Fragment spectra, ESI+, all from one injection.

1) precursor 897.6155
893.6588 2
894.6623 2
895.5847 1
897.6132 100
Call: Tentative composition C44H90NaO16+. Another ion of the same compound would help confirm this. tR 408 s.

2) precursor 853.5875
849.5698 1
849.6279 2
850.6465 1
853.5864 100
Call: Tentative composition C42H86NaO15+. Another ion of the same compound would help confirm this. tR 409 s.

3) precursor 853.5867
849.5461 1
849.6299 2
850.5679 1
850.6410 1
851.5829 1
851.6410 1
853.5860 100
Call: Tentative composition C42H86NaO15+. Another ion of the same compound would help confirm this. tR 410 s.

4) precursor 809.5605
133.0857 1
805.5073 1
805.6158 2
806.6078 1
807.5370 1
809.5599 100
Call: Tentative composition C43H83KN2O7P+. Another ion of the same compound would help confirm this. tR 411 s.

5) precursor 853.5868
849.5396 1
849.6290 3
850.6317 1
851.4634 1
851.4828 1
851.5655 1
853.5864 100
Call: Tentative composition C42H86NaO15+. Another ion of the same compound would help confirm this. tR 411 s.

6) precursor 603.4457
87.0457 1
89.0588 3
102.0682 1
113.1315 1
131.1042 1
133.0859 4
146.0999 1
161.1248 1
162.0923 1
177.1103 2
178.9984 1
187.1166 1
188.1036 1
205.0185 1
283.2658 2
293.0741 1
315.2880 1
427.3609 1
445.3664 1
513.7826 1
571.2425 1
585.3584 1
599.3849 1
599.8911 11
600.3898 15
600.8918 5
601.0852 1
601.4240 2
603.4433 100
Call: Small ions: 133.0859 C6H13O3+, 89.0588 C4H9O2+. Often a marker: 133.0859 (polyethylene glycol unit), 89.0588 (polyethylene glycol unit); isomers are possible. tR 411 s.

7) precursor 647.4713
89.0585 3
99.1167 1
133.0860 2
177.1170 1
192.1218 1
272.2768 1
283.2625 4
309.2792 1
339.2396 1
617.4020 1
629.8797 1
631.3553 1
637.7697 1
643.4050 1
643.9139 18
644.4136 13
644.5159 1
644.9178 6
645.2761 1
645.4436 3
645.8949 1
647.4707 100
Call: Small ions: 133.0860 C6H13O3+, 99.1167 C7H15+. tR 411 s.

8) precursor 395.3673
81.0688 6 C6H9+
83.0857 3 C6H11+
85.0991 4
89.0602 2
95.0828 3
97.1003 3 C7H13+
99.1173 2 C7H15+
105.0712 3
107.0840 3
111.1140 3
117.0684 3
119.0860 5 C9H11+
125.1323 2 C9H17+
131.0846 2 C10H11+
133.1007 14 C10H13+
135.1147 3
137.1379 2
145.1021 16
147.1158 10 C11H15+
157.1001 4 C12H13+
159.1167 11 C12H15+
161.1301 3
163.1462 2
173.1318 3 C13H17+
187.1491 3
199.1496 3
201.1632 6 C15H21+
213.1640 4 C16H21+
215.1825 2
221.2247 2
241.1916 4
255.2072 3
275.2763 4
289.2872 2 C21H37+
393.3418 2
395.3668 100 C29H47+ (precursor)
Call: Tentative composition C29H47+. This scan alone may not settle the call. (p = 0.85). tR 412 s.
